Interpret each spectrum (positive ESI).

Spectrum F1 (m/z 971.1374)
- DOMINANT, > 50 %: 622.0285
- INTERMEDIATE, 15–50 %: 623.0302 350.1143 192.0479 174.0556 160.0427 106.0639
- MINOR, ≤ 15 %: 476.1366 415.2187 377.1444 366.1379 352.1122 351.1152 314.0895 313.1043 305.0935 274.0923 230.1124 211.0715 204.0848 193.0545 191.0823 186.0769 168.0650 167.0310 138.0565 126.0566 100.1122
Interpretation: Fragments with one fitting formula: 168.0650 C8H10NO3+, 106.0639 C7H8N+. Observed at 1.9 min.

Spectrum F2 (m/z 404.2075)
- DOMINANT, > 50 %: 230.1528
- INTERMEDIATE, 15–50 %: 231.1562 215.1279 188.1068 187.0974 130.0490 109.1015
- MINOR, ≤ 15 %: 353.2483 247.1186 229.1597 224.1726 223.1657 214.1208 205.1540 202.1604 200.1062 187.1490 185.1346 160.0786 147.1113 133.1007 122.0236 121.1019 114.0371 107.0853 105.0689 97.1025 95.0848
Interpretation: Ion formula probably C19H34NO6S+. This scan alone may not settle the call. Observed at 2.3 min.
Peak assignments: 229.1597 C13H25OS+; 215.1279 C11H19O4+; 214.1208 C14H16NO+; 202.1604 C11H24NS+; 200.1062 C13H14NO+; 188.1068 C12H14NO+; 187.0974 C12H13NO+•; 185.1346 C11H21S+; 160.0786 C7H14NOS+; 133.1007 C10H13+; 109.1015 C8H13+; 107.0853 C8H11+; 105.0689 C8H9+; 95.0848 C7H11+

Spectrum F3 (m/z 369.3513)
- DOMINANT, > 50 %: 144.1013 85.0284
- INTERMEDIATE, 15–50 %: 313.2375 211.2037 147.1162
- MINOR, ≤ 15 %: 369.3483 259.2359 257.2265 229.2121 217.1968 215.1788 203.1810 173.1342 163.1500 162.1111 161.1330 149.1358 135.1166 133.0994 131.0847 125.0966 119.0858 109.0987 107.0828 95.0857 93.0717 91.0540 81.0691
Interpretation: Ion formula probably C27H45+. Much of the strong signal is not assigned to this ion. Observed at 3.5 min.

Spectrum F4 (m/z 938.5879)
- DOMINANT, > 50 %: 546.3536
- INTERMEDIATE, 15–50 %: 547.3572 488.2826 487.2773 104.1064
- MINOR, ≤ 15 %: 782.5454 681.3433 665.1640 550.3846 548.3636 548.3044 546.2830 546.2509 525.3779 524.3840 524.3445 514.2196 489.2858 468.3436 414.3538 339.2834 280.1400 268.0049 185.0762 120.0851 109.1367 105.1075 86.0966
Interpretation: Fragments with one fitting formula: 104.1064 C5H14NO+, 86.0966 C5H12N+. Often a marker: 104.1064 (choline); isomers are possible. Observed at 4.4 min.

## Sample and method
Source: Mus musculus
Mass spectrometer: impact
Material: feces
Genotype: ApoE knockout
Study: ApoE-Knockout Mice Hypoxia Antibiotics
Tags: Fecal, Mouse, Hypoxia
